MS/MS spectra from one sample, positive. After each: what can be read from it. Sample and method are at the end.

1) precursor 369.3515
95.085 [5] <C7H11+> | 109.101 [6] <C8H13+> | 128.953 [27] |
135.117 [9] <C10H15+> | 147.117 [12] <C11H15+> | 149.132 [6] <C11H17+> |
161.133 [13] <C12H17+> | 175.148 [6] <C13H19+> | 189.164 [5] <C14H21+> |
203.179 [5] <C15H23+> | 215.179 [6] <C16H23+> | 233.226 [4] <C17H29+> |
243.211 [6] <C18H27+> | 257.226 [4] <C19H29+> | 259.242 [6] <C19H31+> |
273.258 [4] <C20H33+ loss of C7H12> | 287.273 [4] <C21H35+ loss of C6H10> | 369.351 [100] <C27H45+ (precursor)>
Assignment: [M+H-H2O]+ of C27H46O; best candidate, uncertain: Cholesterol, CC(C)CCCC(C)C1CCC2C3CC=C4CC(O)CCC4(C)C3CCC12C. Likely class: Steroids and steroid derivatives. Estimated probability 0.60. It comes off at 517 s.
Candidates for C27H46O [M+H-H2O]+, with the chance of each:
  Cholesterol, CC(C)CCCC(C)C1CCC2C3CC=C4CC(O)CCC4(C)C3CCC12C (60%)
  not listed (40%)

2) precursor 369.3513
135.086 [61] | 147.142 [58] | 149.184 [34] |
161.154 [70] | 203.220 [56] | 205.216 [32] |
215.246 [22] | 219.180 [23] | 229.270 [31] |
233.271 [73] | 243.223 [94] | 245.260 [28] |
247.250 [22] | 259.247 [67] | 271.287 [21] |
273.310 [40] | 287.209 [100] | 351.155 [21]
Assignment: Ion formula C27H45+; adduct and structure open. This scan alone may not settle the call. Much of the strong signal is not assigned to this ion. It comes off at 541 s.

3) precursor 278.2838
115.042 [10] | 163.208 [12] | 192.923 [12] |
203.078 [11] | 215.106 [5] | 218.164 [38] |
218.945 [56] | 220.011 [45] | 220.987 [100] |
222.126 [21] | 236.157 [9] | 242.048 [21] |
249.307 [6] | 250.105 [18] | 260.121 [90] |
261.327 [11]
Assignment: Best ion formula, uncertain: C19H36N+. Much of the strong signal is not assigned to this ion. It comes off at 454 s.

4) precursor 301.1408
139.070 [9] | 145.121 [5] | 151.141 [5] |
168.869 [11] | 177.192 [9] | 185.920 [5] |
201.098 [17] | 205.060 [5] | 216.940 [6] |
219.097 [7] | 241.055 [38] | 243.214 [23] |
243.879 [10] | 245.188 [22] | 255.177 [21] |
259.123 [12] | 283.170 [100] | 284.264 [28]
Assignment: Ion formula C16H22NaO4+; adduct and structure open. Another ion of the same compound would help confirm this. Much of the strong signal is not assigned to this ion. It comes off at 469 s.

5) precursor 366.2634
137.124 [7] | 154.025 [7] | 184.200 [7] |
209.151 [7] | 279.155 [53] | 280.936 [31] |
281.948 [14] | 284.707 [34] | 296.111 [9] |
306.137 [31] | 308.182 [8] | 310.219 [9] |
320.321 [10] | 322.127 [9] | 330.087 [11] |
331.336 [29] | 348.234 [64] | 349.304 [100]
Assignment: Best ion formula, uncertain: C21H36NO4+. Much of the strong signal is not assigned to this ion. It comes off at 537 s.

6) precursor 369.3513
95.085 [4] <C7H11+> | 109.101 [7] <C8H13+> | 128.954 [30] |
135.117 [11] <C10H15+> | 147.117 [12] <C11H15+> | 149.132 [5] <C11H17+> |
161.133 [14] <C12H17+> | 175.148 [7] <C13H19+> | 189.164 [5] <C14H21+> |
203.179 [5] <C15H23+> | 215.179 [5] <C16H23+> | 233.226 [6] <C17H29+> |
243.211 [6] <C18H27+> | 257.226 [4] <C19H29+> | 259.242 [6] <C19H31+> |
273.258 [3] <C20H33+ loss of C7H12> | 287.273 [4] <C21H35+ loss of C6H10> | 369.351 [100] <C27H45+ (precursor)>
Assignment: [M+H-H2O]+ of C27H46O; best candidate, uncertain: Cholesterol, CC(C)CCCC(C)C1CCC2C3CC=C4CC(O)CCC4(C)C3CCC12C. Likely class: Steroids and steroid derivatives. Estimated probability 0.60. It comes off at 459 s.
Candidates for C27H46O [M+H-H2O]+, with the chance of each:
  Cholesterol, CC(C)CCCC(C)C1CCC2C3CC=C4CC(O)CCC4(C)C3CCC12C (60%)
  not listed (40%)

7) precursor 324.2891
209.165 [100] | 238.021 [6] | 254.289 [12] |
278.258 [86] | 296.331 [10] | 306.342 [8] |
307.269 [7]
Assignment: Ion formula C20H38NO2+; adduct and structure open. This scan alone may not settle the call. Much of the strong signal is not assigned to this ion. It comes off at 495 s.

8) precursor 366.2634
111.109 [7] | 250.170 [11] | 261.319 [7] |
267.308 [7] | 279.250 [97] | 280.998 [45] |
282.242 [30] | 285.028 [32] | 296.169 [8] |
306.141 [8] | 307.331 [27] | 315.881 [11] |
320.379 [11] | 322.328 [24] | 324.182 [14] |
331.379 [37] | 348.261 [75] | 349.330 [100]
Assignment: Best ion formula, uncertain: C21H36NO4+. Much of the strong signal is not assigned to this ion. It comes off at 454 s.

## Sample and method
MS platform: LTQ Velos ETD
Run details: method: LC-MS/MS lipidomics positive mode; run type: blank
Study: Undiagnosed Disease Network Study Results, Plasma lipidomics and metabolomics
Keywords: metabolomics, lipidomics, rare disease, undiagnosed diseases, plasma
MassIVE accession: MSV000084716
